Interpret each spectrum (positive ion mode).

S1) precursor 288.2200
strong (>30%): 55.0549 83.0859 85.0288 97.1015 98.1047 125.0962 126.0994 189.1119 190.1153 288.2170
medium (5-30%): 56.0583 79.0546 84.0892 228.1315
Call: Ion formula probably C15H30NO4+. Estimated probability 0.80. Eluted at 261 s.
Annotated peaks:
- 288.2170 C15H30NO4+ (precursor)
- 189.1119 C9H17O4+
- 125.0962 C8H13O+
- 97.1015 C7H13+
- 85.0288 C4H5O2+
- 83.0859 C6H11+
- 79.0546 C6H7+
- 55.0549 C4H7+

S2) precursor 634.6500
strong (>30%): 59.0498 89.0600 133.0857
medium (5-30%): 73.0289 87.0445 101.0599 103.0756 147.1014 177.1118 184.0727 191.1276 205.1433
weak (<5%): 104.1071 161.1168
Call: Fragments with one fitting formula: 89.0600 C4H9O2+, 87.0445 C4H7O2+, 73.0289 C3H5O2+, 59.0498 C3H7O+. Commonly read as 89.0600 (polyethylene glycol unit), though other structures fit. Eluted at 271 s.

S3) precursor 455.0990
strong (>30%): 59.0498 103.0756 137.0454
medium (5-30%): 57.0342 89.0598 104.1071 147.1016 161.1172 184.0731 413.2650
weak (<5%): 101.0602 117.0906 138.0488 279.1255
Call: Fragments with one fitting formula: 104.1071 C5H14NO+, 89.0598 C4H9O2+, 59.0498 C3H7O+, 57.0342 C3H5O+. Eluted at 273 s.

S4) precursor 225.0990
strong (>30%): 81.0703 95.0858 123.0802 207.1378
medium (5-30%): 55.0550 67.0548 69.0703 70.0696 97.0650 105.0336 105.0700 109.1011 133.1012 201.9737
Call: Fragments with one fitting formula: 105.0700 C8H9+, 95.0858 C7H11+, 81.0703 C6H9+, 69.0703 C5H9+, 67.0548 C5H7+, 55.0550 C4H7+. Eluted at 283 s.

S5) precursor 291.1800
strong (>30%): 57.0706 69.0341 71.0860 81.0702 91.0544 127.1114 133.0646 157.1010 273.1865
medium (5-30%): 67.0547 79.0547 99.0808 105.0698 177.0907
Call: C14H27O6+; most likely C14H26O6 as [M+H]+. No structure assigned. A better scan would help confirm this. Estimated probability 0.83. Eluted at 286 s.
Annotated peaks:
- 177.0907 C11H13O2+
- 157.1010 C12H13+
- 133.0646 C9H9O+
- 127.1114 C8H15O+
- 105.0698 C8H9+
- 99.0808 C6H11O+
- 91.0544 C7H7+
- 81.0702 C6H9+
- 79.0547 C6H7+
- 71.0860 C5H11+
- 69.0341 C4H5O+
- 67.0547 C5H7+
- 57.0706 C4H9+

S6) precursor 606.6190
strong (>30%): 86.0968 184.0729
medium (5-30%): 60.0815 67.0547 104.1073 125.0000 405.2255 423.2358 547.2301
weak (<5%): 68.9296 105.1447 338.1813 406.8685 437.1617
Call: Fragments with one fitting formula: 104.1073 C5H14NO+, 86.0968 C5H12N+, 67.0547 C5H7+, 60.0815 C3H10N+. Commonly read as 104.1073 (choline), though other structures fit. Eluted at 286 s.

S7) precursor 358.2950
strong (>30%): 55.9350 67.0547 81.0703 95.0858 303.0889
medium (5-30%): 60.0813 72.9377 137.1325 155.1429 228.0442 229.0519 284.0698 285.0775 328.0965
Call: Ion formula probably C20H40NO4+. Estimated probability 0.88. Eluted at 288 s.
Annotated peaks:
- 155.1429 C10H19O+
- 137.1325 C10H17+
- 95.0858 C7H11+
- 81.0703 C6H9+
- 67.0547 C5H7+
- 60.0813 C3H10N+

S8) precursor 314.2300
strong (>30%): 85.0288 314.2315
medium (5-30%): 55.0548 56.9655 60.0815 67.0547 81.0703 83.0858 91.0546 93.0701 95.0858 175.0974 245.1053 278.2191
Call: Composition C17H32NO4+; not identified further. Likely class: Fatty Acyls. A better scan would help confirm this. Estimated probability 0.98. Eluted at 289 s.
Annotated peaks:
- 314.2315 C17H32NO4+ (precursor)
- 175.0974 C8H15O4+
- 95.0858 C7H11+
- 93.0701 C7H9+
- 91.0546 C7H7+
- 85.0288 C4H5O2+
- 83.0858 C6H11+
- 81.0703 C6H9+
- 67.0547 C5H7+
- 60.0815 C3H10N+
- 55.0548 C4H7+

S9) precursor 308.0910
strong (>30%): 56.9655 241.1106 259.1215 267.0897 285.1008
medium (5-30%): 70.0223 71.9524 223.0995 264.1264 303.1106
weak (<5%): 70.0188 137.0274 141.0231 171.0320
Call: Likely metal adduct ion. Estimated probability 0.63. Eluted at 292 s.

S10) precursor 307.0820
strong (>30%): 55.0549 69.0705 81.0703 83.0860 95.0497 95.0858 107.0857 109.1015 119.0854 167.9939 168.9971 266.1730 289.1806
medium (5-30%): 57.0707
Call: Fragments with one fitting formula: 109.1015 C8H13+, 107.0857 C8H11+, 95.0858 C7H11+, 83.0860 C6H11+, 81.0703 C6H9+, 69.0705 C5H9+, 57.0707 C4H9+, 55.0549 C4H7+. Eluted at 294 s.

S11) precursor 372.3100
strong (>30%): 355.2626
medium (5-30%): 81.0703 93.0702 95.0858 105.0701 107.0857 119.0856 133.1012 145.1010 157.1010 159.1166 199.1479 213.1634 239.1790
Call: Composition C21H42NO4+; not identified further. A better scan would help confirm this. Much of the strong signal is not assigned to this ion. Eluted at 305 s.

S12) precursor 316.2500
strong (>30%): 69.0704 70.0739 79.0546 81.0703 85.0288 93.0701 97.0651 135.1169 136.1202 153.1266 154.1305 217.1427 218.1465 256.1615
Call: Composition C17H34NO4+; not identified further. A better scan would help confirm this. Estimated probability 0.90. Eluted at 305 s.
Annotated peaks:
- 217.1427 C11H21O4+
- 153.1266 C10H17O+
- 135.1169 C10H15+
- 97.0651 C6H9O+
- 93.0701 C7H9+
- 85.0288 C4H5O2+
- 81.0703 C6H9+
- 79.0546 C6H7+
- 69.0704 C5H9+

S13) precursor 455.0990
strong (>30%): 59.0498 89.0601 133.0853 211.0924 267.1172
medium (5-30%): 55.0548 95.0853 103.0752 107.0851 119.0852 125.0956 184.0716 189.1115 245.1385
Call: Fragments with one fitting formula: 89.0601 C4H9O2+, 59.0498 C3H7O+, 55.0548 C4H7+. Commonly read as 89.0601 (polyethylene glycol unit), though other structures fit. Eluted at 307 s.

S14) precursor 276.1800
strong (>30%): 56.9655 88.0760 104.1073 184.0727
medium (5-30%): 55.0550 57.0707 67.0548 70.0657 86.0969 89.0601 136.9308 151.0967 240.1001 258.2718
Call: Fragments with one fitting formula: 104.1073 C5H14NO+, 89.0601 C4H9O2+, 88.0760 C4H10NO+, 86.0969 C5H12N+, 70.0657 C4H8N+, 67.0548 C5H7+, 57.0707 C4H9+, 55.0550 C4H7+. Commonly read as 104.1073 (choline), 89.0601 (polyethylene glycol unit), 70.0657 (proline immonium), though other structures fit. Eluted at 315 s.

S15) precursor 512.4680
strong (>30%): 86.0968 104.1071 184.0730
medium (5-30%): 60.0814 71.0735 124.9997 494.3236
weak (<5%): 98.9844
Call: Fragments with one fitting formula: 104.1071 C5H14NO+, 86.0968 C5H12N+, 60.0814 C3H10N+. Commonly read as 104.1071 (choline), though other structures fit. Eluted at 315 s.

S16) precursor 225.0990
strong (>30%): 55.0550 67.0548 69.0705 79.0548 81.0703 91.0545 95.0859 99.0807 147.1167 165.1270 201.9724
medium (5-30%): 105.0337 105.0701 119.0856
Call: Fragments with one fitting formula: 119.0856 C9H11+, 105.0701 C8H9+, 95.0859 C7H11+, 91.0545 C7H7+, 81.0703 C6H9+, 79.0548 C6H7+, 69.0705 C5H9+, 67.0548 C5H7+, 55.0550 C4H7+. Commonly read as 91.0545 (benzyl or tropylium), though other structures fit. Eluted at 319 s.

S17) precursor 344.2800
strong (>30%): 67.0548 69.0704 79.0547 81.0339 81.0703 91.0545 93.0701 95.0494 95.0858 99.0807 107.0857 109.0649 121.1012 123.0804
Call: Ion formula probably C19H38NO4+. Estimated probability 0.89. Eluted at 322 s.
Annotated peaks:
- 123.0804 C8H11O+
- 121.1012 C9H13+
- 109.0649 C7H9O+
- 107.0857 C8H11+
- 99.0807 C6H11O+
- 95.0858 C7H11+
- 95.0494 C6H7O+
- 93.0701 C7H9+
- 91.0545 C7H7+
- 81.0703 C6H9+
- 81.0339 C5H5O+
- 79.0547 C6H7+
- 69.0704 C5H9+
- 67.0548 C5H7+

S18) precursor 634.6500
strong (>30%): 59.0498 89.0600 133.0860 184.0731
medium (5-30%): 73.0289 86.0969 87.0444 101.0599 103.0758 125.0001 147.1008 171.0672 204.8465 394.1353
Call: Fragments with one fitting formula: 89.0600 C4H9O2+, 87.0444 C4H7O2+, 86.0969 C5H12N+, 73.0289 C3H5O2+, 59.0498 C3H7O+. Commonly read as 89.0600 (polyethylene glycol unit), though other structures fit. Eluted at 323 s.

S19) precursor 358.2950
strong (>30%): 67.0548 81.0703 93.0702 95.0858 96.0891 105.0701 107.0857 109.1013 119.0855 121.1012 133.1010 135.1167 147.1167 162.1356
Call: Ion formula probably C20H40NO4+. A better scan would help confirm this. Estimated probability 0.75. Eluted at 330 s.
Annotated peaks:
- 147.1167 C11H15+
- 135.1167 C10H15+
- 133.1010 C10H13+
- 121.1012 C9H13+
- 119.0855 C9H11+
- 109.1013 C8H13+
- 107.0857 C8H11+
- 105.0701 C8H9+
- 95.0858 C7H11+
- 93.0702 C7H9+
- 81.0703 C6H9+
- 67.0548 C5H7+

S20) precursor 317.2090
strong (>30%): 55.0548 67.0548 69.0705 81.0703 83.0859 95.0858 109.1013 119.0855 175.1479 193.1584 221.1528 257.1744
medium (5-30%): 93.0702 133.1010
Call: C20H29O3+; most likely C20H28O3 as [M+H]+. No structure assigned. A better scan would help confirm this. Estimated probability 0.76. Eluted at 333 s.
Annotated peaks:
- 221.1528 C14H21O2+
- 193.1584 C13H21O+
- 175.1479 C13H19+
- 133.1010 C10H13+
- 119.0855 C9H11+
- 109.1013 C8H13+
- 95.0858 C7H11+
- 93.0702 C7H9+
- 83.0859 C6H11+
- 81.0703 C6H9+
- 69.0705 C5H9+
- 67.0548 C5H7+
- 55.0548 C4H7+

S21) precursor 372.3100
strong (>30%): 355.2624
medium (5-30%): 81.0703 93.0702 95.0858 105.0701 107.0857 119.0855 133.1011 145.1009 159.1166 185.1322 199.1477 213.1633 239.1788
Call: Ion formula probably C21H42NO4+. A better scan would help confirm this. Much of the strong signal is not assigned to this ion. Eluted at 333 s.

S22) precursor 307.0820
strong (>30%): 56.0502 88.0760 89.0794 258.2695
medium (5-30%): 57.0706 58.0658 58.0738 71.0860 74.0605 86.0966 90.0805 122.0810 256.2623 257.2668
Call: Fragments with one fitting formula: 122.0810 C4H12NO3+, 88.0760 C4H10NO+, 86.0966 C5H12N+, 74.0605 C3H8NO+, 71.0860 C5H11+, 58.0658 C3H8N+, 57.0706 C4H9+, 56.0502 C3H6N+. Eluted at 336 s.

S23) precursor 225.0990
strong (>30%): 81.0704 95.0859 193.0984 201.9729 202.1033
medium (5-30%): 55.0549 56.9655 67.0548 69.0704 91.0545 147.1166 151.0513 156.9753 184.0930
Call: Fragments with one fitting formula: 95.0859 C7H11+, 91.0545 C7H7+, 81.0704 C6H9+, 69.0704 C5H9+, 67.0548 C5H7+, 55.0549 C4H7+. Commonly read as 91.0545 (benzyl or tropylium), though other structures fit. Eluted at 347 s.

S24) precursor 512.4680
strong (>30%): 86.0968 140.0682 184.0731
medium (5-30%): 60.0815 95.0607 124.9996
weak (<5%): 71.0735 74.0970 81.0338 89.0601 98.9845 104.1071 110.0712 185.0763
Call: Fragments with one fitting formula: 95.0607 C5H7N2+, 86.0968 C5H12N+, 60.0815 C3H10N+. Eluted at 348 s.

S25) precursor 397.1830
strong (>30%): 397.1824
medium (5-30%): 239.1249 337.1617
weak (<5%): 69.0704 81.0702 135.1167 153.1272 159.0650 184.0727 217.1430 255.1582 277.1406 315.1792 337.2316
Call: C18H30NaO8+; most likely C18H30O8 as [M+Na]+. No structure assigned. Likely class: Glycerolipids. Estimated probability 0.97. Eluted at 351 s.
Annotated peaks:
- 397.1824 C18H30NaO8+ (precursor)
- 337.1617 C16H26NaO6+
- 277.1406 C14H22NaO4+
- 239.1249 C11H20NaO4+
- 217.1430 C11H21O4+
- 159.0650 C7H11O4+
- 153.1272 C10H17O+
- 135.1167 C10H15+
- 81.0702 C6H9+
- 69.0704 C5H9+

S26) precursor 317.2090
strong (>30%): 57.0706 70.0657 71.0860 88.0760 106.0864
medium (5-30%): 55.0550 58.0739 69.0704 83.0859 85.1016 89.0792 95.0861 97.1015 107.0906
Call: Fragments with one fitting formula: 106.0864 C4H12NO2+, 97.1015 C7H13+, 95.0861 C7H11+, 88.0760 C4H10NO+, 85.1016 C6H13+, 83.0859 C6H11+, 71.0860 C5H11+, 70.0657 C4H8N+, 69.0704 C5H9+, 57.0706 C4H9+, 55.0550 C4H7+. Commonly read as 70.0657 (proline immonium), though other structures fit. Eluted at 355 s.

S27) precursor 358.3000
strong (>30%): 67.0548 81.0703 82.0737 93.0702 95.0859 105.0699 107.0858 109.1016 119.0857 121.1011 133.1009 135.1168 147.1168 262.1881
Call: Fragments with one fitting formula: 119.0857 C9H11+, 109.1016 C8H13+, 107.0858 C8H11+, 105.0699 C8H9+, 95.0859 C7H11+, 93.0702 C7H9+, 81.0703 C6H9+, 67.0548 C5H7+. Eluted at 355 s.

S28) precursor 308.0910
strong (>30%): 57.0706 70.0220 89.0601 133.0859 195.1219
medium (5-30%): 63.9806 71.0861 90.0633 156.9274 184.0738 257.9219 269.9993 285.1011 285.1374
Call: Ion formula probably C16H15NNaO4+. This ion alone may not settle the call. Eluted at 356 s.

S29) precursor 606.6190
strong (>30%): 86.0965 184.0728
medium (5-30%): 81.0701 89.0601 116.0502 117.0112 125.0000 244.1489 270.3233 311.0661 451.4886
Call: Fragments with one fitting formula: 116.0502 C8H6N+, 89.0601 C4H9O2+, 86.0965 C5H12N+, 81.0701 C6H9+. Commonly read as 89.0601 (polyethylene glycol unit), though other structures fit. Eluted at 358 s.

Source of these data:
Organism or sample type: Papio
Acquired on: Q Exactive
Study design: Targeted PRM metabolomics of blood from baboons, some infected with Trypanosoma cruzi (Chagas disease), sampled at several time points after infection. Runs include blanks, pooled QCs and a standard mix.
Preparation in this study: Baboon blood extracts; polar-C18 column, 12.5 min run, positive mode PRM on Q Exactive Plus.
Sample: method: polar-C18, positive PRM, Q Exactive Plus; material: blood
Dataset: Massive UTEP BB Pos PRM 04192019
Accession: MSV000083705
